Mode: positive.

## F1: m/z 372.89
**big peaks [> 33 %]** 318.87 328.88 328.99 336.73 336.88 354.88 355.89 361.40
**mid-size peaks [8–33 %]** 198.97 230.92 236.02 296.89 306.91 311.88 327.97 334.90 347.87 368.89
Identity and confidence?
Likely inorganic or metal-containing ion. RT = 857 s

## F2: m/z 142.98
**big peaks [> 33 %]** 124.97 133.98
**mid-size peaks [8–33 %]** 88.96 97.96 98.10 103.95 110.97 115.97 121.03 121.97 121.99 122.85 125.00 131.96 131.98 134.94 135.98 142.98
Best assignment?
Best ion formula, uncertain: C2H7O3S2+. RT = 860 s

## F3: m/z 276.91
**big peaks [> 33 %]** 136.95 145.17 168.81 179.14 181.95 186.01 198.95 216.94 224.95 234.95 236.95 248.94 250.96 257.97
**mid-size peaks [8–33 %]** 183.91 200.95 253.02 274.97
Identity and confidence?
Likely inorganic or metal-containing ion. RT = 860 s

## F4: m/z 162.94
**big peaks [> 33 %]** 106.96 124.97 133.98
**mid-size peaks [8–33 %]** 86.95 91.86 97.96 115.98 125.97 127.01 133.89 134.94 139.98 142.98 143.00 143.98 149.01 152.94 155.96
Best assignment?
Likely inorganic or metal-containing ion. RT = 861 s

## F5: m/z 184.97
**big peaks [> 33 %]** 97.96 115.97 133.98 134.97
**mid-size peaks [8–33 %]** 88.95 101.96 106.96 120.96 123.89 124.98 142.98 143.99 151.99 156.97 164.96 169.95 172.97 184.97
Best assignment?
Likely inorganic or metal-containing ion. RT = 863 s

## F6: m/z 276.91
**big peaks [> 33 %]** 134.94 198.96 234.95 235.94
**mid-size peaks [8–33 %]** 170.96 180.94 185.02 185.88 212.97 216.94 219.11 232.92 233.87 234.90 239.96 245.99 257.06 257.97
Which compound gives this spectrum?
Likely inorganic or metal-containing ion. RT = 864 s

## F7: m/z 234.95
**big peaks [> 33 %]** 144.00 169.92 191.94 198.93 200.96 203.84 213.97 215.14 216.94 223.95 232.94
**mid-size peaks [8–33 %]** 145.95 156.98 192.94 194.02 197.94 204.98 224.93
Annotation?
Likely inorganic or metal-containing ion. RT = 871 s

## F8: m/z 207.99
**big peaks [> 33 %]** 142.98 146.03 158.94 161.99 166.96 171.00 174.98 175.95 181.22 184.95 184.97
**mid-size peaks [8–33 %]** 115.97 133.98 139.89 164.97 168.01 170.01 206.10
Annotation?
Likely inorganic or metal-containing ion. RT = 873 s

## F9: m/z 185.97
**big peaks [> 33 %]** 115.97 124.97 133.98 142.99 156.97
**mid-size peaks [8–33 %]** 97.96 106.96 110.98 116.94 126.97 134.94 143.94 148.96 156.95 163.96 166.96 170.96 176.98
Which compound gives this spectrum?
Likely inorganic or metal-containing ion. RT = 894 s

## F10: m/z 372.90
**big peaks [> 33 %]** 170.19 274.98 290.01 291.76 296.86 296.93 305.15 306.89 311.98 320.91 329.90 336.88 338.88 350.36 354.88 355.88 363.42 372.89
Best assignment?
Likely inorganic or metal-containing ion. RT = 905 s

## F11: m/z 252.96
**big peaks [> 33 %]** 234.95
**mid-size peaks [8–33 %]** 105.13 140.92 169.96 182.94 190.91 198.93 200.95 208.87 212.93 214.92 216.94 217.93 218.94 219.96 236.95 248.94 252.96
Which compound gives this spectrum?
Likely inorganic or metal-containing ion. RT = 917 s

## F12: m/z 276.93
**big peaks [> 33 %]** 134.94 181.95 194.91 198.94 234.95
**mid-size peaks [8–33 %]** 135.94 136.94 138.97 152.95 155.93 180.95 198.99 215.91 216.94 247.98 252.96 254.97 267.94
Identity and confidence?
Likely inorganic or metal-containing ion. RT = 936 s

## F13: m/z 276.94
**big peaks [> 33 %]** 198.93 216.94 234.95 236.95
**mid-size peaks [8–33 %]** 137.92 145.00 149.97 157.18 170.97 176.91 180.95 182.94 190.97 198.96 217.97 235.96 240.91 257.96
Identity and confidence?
Likely inorganic or metal-containing ion. RT = 951 s

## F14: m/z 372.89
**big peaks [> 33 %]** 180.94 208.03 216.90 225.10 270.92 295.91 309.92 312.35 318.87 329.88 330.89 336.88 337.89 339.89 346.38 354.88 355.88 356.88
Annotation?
Likely inorganic or metal-containing ion. RT = 953 s

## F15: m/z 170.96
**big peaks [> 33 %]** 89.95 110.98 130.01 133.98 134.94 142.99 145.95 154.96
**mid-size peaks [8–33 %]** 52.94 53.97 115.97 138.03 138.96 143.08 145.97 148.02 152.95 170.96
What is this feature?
Likely inorganic or metal-containing ion. RT = 971 s

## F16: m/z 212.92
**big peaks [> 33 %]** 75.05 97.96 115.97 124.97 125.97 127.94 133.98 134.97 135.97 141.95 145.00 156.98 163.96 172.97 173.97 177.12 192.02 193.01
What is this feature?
Likely inorganic or metal-containing ion. RT = 1006 s

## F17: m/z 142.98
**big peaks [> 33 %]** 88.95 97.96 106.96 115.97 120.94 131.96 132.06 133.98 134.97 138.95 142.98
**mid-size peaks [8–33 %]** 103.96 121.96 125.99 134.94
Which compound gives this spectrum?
Likely inorganic or metal-containing ion. RT = 1018 s

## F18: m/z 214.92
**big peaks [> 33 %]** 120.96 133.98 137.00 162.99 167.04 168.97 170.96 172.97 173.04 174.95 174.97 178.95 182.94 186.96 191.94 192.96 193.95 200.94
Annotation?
Likely inorganic or metal-containing ion. RT = 1018 s

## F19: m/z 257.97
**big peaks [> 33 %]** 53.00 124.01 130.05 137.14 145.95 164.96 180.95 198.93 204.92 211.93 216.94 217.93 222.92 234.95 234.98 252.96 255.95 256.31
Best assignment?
Likely inorganic or metal-containing ion. RT = 1025 s

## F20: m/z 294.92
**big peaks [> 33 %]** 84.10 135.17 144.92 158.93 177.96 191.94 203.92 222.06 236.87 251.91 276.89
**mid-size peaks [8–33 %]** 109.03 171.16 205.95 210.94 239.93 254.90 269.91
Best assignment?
Likely inorganic or metal-containing ion. RT = 1026 s

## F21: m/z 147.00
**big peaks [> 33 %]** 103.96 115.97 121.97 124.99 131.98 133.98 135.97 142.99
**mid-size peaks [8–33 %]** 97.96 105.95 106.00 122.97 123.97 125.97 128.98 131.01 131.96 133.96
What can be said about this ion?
Likely inorganic or metal-containing ion. RT = 1027 s

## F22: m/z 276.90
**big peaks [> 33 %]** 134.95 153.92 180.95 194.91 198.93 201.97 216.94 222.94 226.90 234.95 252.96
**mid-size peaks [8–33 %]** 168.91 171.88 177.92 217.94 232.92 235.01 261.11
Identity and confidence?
Likely inorganic or metal-containing ion. RT = 1027 s

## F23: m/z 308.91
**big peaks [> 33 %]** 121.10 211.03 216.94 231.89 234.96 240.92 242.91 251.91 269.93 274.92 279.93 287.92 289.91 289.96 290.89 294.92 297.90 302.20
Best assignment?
Likely inorganic or metal-containing ion. RT = 1028 s

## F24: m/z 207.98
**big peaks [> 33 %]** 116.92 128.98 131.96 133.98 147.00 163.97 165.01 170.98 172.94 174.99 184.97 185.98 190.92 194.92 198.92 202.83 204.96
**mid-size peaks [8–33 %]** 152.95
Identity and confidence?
Likely inorganic or metal-containing ion. RT = 1030 s

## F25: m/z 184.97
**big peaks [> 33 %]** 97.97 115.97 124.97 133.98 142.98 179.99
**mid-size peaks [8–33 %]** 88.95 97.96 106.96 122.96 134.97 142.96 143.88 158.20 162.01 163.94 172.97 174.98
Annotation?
Likely inorganic or metal-containing ion. RT = 1042 s

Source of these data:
Sample origin: Mus musculus
Mass spectrometer: maXis
Material: brain
Title: Autism MIA mouse model 20140808
Keywords: proteomics
